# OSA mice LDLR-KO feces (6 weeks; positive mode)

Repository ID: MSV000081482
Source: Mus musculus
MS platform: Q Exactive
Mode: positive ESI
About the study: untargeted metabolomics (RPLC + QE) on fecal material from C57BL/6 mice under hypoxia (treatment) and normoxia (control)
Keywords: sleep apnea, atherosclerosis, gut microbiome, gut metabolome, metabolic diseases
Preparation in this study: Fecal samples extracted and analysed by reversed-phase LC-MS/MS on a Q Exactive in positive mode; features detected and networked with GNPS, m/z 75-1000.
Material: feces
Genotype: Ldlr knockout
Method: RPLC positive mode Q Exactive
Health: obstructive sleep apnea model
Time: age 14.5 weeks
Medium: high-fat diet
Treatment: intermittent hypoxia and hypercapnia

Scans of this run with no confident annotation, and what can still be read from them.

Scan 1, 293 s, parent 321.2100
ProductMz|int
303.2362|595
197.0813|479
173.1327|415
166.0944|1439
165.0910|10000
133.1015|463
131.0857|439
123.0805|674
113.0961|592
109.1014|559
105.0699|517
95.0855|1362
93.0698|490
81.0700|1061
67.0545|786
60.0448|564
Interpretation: Small ions: 109.1014 C8H13+, 105.0699 C8H9+, 95.0855 C7H11+, 81.0700 C6H9+, 67.0545 C5H7+, 60.0448 C2H6NO+. Candidate ion formulas, none certain: C16H33O4S+ (score 0.16, explains 81%). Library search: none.

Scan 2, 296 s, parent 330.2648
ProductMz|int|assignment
277.2155|9238|C18H29O2+
189.1123|4539|C9H17O4+
173.1196|4121|
139.1119|5024|C9H15O+
133.1013|4358|C10H13+
125.0963|4893|C8H13O+
121.1012|4397|C9H13+
109.1012|6792|C8H13+
107.0855|5386|C8H11+
97.1012|4685|C7H13+
95.0855|8398|C7H11+
93.0698|6860|C7H9+
83.0856|4307|C6H11+
81.0700|10000|C6H9+
79.0544|3840|C6H7+
69.0702|5630|C5H9+
67.0546|8022|C5H7+
55.0547|3765|C4H7+
Interpretation: Ion formula C18H36NO4+; adduct and structure open. A better scan would help confirm this.

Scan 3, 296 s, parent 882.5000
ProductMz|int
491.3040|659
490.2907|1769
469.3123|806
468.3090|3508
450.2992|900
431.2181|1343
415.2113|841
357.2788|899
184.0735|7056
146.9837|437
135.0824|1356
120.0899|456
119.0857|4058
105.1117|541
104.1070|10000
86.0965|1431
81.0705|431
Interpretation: Small ions: 119.0857 C9H11+, 104.1070 C5H14NO+, 86.0965 C5H12N+. Formula: undetermined. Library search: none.

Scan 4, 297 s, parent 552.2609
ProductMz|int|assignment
237.1158|630|
234.0795|619|
231.1014|465|C14H15O3+
198.0845|1305|
197.0811|10000|C10H13O4+
184.0736|799|
180.1046|504|
177.1301|520|
169.0882|474|
151.0757|579|C9H11O2+
135.1170|749|C10H15+
126.0221|4170|
121.1028|570|
119.0858|502|C9H11+
107.0855|726|C8H11+
95.0855|696|C7H11+
93.0700|593|C7H9+
81.0700|908|C6H9+
Interpretation: Best ion formula, uncertain: C24H42NO13+. The call may need more than this one scan.

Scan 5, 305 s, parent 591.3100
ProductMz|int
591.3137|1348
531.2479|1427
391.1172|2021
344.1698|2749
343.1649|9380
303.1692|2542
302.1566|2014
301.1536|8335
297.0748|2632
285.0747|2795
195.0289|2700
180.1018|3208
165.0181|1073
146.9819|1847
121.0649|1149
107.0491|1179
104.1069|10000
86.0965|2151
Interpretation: Small ions: 104.1069 C5H14NO+, 86.0965 C5H12N+. Formula: undetermined. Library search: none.

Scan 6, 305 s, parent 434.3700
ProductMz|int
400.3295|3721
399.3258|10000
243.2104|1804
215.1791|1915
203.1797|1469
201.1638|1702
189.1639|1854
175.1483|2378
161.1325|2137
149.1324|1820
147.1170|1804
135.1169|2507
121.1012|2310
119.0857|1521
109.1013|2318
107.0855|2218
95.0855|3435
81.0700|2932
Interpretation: Small ions: 161.1325 C12H17+, 149.1324 C11H17+, 147.1170 C11H15+, 135.1169 C10H15+, 121.1012 C9H13+, 119.0857 C9H11+, 109.1013 C8H13+, 107.0855 C8H11+, 95.0855 C7H11+, 81.0700 C6H9+. Formula: undetermined. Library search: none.

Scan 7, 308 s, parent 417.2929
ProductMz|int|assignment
399.2919|1733|
381.2742|1042|C21H37N2O4+
312.2523|2825|C18H34NO3+
284.2578|1217|C17H34NO2+
266.2472|1372|C17H32NO+
237.2211|2007|C16H29O+
163.0714|1100|C5H11N2O4+
145.0608|10000|C5H9N2O3+
119.0855|830|C9H11+
116.0343|1411|C4H6NO3+
109.1013|798|C8H13+
106.0499|5908|C3H8NO3+
97.1012|796|C7H13+
95.0854|1138|C7H11+
83.0856|857|C6H11+
81.0699|925|C6H9+
69.0702|757|C5H9+
60.0448|1532|C2H6NO+
Interpretation: C21H41N2O6+; most likely C21H40N2O6 as [M+H]+. No structure assigned. Class: Carboxylic acids and derivatives. A better scan would help confirm this.
Candidates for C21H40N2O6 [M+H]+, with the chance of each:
- CCCCCCCCCCCCCC(O)CC(=O)NCC(=O)NC(CO)C(=O)O (in silico) (0.12)
- CC(C)CCCCCCCCCCC(O)CC(=O)NCC(=O)NC(CO)C(=O)O (in silico) (0.05)
- something else (0.83)

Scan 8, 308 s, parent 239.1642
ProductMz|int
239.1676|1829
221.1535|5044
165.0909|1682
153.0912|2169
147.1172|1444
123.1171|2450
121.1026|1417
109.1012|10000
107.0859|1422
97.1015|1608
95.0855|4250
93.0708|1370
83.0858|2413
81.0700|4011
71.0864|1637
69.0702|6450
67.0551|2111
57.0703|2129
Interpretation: Mass differences fit H2O to 221.1535. Small ions: 147.1172 C11H15+, 123.1171 C9H15+, 121.1026 C9H13+, 109.1012 C8H13+, 107.0859 C8H11+, 97.1015 C7H13+, 95.0855 C7H11+, 93.0708 C7H9+, 83.0858 C6H11+, 81.0700 C6H9+, 71.0864 C5H11+, 69.0702 C5H9+, 67.0551 C5H7+, 57.0703 C4H9+. Formula: undetermined. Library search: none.

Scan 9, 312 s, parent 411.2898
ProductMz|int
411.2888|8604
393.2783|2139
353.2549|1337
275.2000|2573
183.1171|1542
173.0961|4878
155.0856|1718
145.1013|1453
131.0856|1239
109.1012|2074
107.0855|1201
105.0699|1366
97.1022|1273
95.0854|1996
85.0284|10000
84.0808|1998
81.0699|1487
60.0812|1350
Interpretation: Mass differences fit H2O to 393.2783. Small ions: 155.0856 C12H11+, 145.1013 C11H13+, 131.0856 C10H11+, 109.1012 C8H13+, 107.0855 C8H11+, 105.0699 C8H9+, 97.1022 C7H13+, 95.0854 C7H11+, 85.0284 C4H5O2+, 84.0808 C5H10N+, 81.0699 C6H9+, 60.0812 C3H10N+. Formula: undetermined. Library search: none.

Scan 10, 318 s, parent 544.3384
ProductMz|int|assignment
544.3377|588|C26H52NNaO7P+ precursor
486.2677|482|
485.2642|1788|C23H43NaO7P+
184.0735|5029|
146.9818|1039|C2H5NaO4P+
105.1103|460|
104.1070|10000|C5H14NO+
86.0964|1892|C5H12N+
Interpretation: C26H52NNaO7P+; most likely C26H52NO7P as [M+Na]+. No structure assigned. Class: Glycerophospholipids.

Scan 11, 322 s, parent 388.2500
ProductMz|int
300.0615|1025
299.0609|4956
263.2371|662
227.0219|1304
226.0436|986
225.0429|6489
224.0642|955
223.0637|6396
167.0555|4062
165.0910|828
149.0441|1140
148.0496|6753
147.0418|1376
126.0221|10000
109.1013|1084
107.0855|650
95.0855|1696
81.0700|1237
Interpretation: Likely the lipid FA 18:2 amide of taurine (C20H37NO4S, [M+H]+). Much of the strong signal is not assigned to this ion.

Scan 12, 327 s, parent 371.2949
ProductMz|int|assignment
355.2630|10000|C24H35O2+
337.2519|1554|C24H33O+
235.1692|2324|C15H23O2+
227.1311|2301|
165.0912|2042|C10H13O2+
161.1326|1995|C12H17+
159.1169|2659|C12H15+
147.1169|2197|C11H15+
135.1171|2290|C10H15+
121.1013|1792|C9H13+
121.0649|2817|C8H9O+
119.0857|1858|C9H11+
109.1013|1959|C8H13+
107.0856|1987|C8H11+
95.0855|3013|C7H11+
93.0699|1700|C7H9+
81.0700|2451|C6H9+
71.0858|2058|C5H11+
Interpretation: [M+H-2H2O]+ of C25H42O4; a weak lead is COC(=O)CCC(C)C1CCC2C3C(O)CC4CC(O)CCC4(C)C3CCC12C or something close to it.

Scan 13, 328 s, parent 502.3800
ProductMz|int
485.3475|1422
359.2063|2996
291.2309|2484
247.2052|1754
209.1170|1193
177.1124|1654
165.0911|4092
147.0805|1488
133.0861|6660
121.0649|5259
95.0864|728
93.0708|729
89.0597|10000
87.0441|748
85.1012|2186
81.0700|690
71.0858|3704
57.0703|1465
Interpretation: Small ions: 95.0864 C7H11+, 93.0708 C7H9+, 89.0597 C4H9O2+, 87.0441 C4H7O2+, 85.1012 C6H13+, 81.0700 C6H9+, 71.0858 C5H11+, 57.0703 C4H9+. Formula: undetermined. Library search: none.

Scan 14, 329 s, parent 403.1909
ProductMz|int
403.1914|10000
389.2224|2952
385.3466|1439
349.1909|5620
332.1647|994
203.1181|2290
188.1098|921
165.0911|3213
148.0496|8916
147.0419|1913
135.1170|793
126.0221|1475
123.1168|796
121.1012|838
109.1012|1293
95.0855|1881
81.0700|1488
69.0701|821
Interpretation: Small ions: 135.1170 C10H15+, 123.1168 C9H15+, 121.1012 C9H13+, 109.1012 C8H13+, 95.0855 C7H11+, 81.0700 C6H9+, 69.0701 C5H9+. Formula: undetermined. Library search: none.

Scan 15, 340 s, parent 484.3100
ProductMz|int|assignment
247.0822|837|
246.0793|6509|C10H16NO4S+
229.0529|983|C10H13O4S+
201.0773|605|
200.0743|4980|C9H14NO2S+
182.0637|620|C9H12NOS+
155.0526|485|C8H11OS+
126.0633|842|
125.0599|10000|C7H9O2+
122.0272|1989|C3H8NO2S+
97.0648|651|C6H9O+
95.0854|426|C7H11+
81.0701|424|C6H9+
76.0218|936|C2H6NS+
Interpretation: Best ion formula, uncertain: C26H46NO5S+.

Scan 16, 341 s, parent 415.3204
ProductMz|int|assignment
415.3211|4697|C27H43O3+ precursor
397.3102|2266|C27H41O2+
369.3156|979|C26H41O+
165.0910|1409|C10H13O2+
149.1327|845|C11H17+
135.1172|850|C10H15+
133.1014|777|C10H13+
123.1169|801|C9H15+
121.1013|958|C9H13+
119.0857|4526|C9H11+
110.0701|799|
109.1013|1647|C8H13+
109.0649|9927|C7H9O+
107.0856|956|C8H11+
97.0648|10000|C6H9O+
95.0855|1952|C7H11+
81.0700|1556|C6H9+
69.0702|851|C5H9+
Interpretation: [M+H]+ of C27H42O3; a weak lead is Delta4-dafachronate, CC(CCCC(C)C1CCC2C3CCC4=CC(=O)CCC4(C)C3CCC12C)C(=O)O or something close to it. Class: Steroids and steroid derivatives.
Candidates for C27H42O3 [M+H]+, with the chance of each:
- Delta4-dafachronate, CC(CCCC(C)C1CCC2C3CCC4=CC(=O)CCC4(C)C3CCC12C)C(=O)O (0.35)
- CC(C)CCCC(C(=O)O)C1CCC2C3CCC4=CC(=O)CCC4(C)C3CCC12C (in silico) (0.05)
- something else (0.60)

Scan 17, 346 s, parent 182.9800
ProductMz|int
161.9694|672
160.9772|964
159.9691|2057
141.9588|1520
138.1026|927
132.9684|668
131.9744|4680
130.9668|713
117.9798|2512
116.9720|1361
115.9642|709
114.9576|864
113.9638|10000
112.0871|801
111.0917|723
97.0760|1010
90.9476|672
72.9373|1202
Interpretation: Reads as inorganic or metal-containing ion.

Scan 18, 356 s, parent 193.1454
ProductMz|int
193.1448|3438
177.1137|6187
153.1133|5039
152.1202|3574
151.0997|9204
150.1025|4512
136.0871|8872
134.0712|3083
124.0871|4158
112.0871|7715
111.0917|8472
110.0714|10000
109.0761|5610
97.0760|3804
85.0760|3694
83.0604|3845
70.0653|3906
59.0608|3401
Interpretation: Mass differences fit C3H6 to 151.0997, C3H9N to 134.0712. Small ions: 111.0917 C6H11N2+, 109.0761 C6H9N2+, 97.0760 C5H9N2+, 85.0760 C4H9N2+, 83.0604 C4H7N2+, 70.0653 C4H8N+, 59.0608 C2H7N2+. Formula: undetermined. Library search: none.

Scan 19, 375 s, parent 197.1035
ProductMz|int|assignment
197.1068|2052|
179.0927|10000|C8H11N4O+
158.0605|2207|
155.0927|6304|C6H11N4O+
153.1155|2959|
152.1182|2042|
151.0977|4990|C7H11N4+
138.1045|3218|
137.0823|8716|C6H9N4+
113.0823|4812|C4H9N4+
112.0870|5825|C5H10N3+
111.0918|4756|C6H11N2+
110.0714|7100|C5H8N3+
97.0761|2742|C5H9N2+
85.0761|5127|C4H9N2+
74.0966|3030|
72.0810|2416|C4H10N+
70.0654|2859|C4H8N+
Interpretation: C8H13N4O2+; most likely C8H12N4O2 as [M+H]+. No structure assigned.

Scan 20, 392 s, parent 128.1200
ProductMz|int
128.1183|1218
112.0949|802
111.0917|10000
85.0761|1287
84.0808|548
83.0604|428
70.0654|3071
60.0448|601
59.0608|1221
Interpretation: Small ions: 111.0917 C6H11N2+, 85.0761 C4H9N2+, 84.0808 C5H10N+, 70.0654 C4H8N+, 59.0608 C2H7N2+. Formula: undetermined. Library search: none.

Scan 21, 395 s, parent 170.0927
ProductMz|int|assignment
170.0953|1715|
154.1360|3208|
126.1043|1918|
124.0871|6279|C6H10N3+
113.1074|2620|
111.0917|8091|C6H11N2+
98.0713|3252|C4H8N3+
97.0761|1625|C5H9N2+
89.0710|10000|C3H9N2O+
85.0761|2256|C4H9N2+
83.0857|1962|C6H11+
83.0605|4050|C4H7N2+
81.0456|1514|C4H5N2+
72.0810|1499|C4H10N+
72.0446|6333|C3H6NO+
70.0654|1697|C4H8N+
59.0608|5103|C2H7N2+
56.0499|1908|C3H6N+
Interpretation: C7H12N3O2+; most likely C7H11N3O2 as [M+H]+. No structure assigned.
Candidates, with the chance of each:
- 1-Methyl-L-histidine, Cn1cnc(CC(N)C(=O)O)c1 as [M+H]+ (0.06)
- 3-methylhistidine, C[n+]1c[nH]cc1CC(N)C(=O)O as [M+H]+ (0.06)
- 2-(1H-imidazol-5-ylmethylamino)propanoic acid, CC(NCc1cnc[nH]1)C(=O)O as [M+H]+ (0.04)
- something else (0.84)

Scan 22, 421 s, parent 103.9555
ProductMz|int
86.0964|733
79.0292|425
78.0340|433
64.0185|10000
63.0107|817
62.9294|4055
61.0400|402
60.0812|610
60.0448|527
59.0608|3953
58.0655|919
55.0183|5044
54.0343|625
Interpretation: Formula: undetermined. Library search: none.

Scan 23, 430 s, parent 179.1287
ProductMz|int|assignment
179.1289|1234|C9H15N4+ precursor
162.1023|435|C9H12N3+
161.0820|547|
139.0980|583|C6H11N4+
138.1028|1091|C7H12N3+
138.0860|736|
137.0824|10000|C6H9N4+
136.0871|970|C7H10N3+
122.0714|743|C6H8N3+
120.0558|626|C6H6N3+
112.0870|715|C5H10N3+
111.0916|463|C6H11N2+
110.0714|1063|C5H8N3+
97.0760|724|C5H9N2+
96.0556|667|C4H6N3+
95.0604|2844|C5H7N2+
81.0448|950|C4H5N2+
68.0498|687|C4H6N+
Interpretation: C9H15N4+; most likely C9H14N4 as [M+H]+. No structure assigned.

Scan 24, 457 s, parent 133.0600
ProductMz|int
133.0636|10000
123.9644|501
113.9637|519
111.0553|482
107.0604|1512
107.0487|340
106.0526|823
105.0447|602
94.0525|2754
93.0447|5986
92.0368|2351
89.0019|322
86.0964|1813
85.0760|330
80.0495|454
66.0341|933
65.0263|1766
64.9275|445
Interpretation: Small ions: 85.0760 C4H9N2+, 80.0495 C5H6N+, 66.0341 C4H4N+. Formula: undetermined. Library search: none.

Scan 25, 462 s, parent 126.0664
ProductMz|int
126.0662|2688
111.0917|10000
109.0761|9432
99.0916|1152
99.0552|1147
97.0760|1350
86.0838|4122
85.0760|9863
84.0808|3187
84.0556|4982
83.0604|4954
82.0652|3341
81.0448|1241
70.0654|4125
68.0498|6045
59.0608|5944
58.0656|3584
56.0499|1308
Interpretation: C5H8N3O+; most likely C5H7N3O as [M+H]+. No structure assigned.
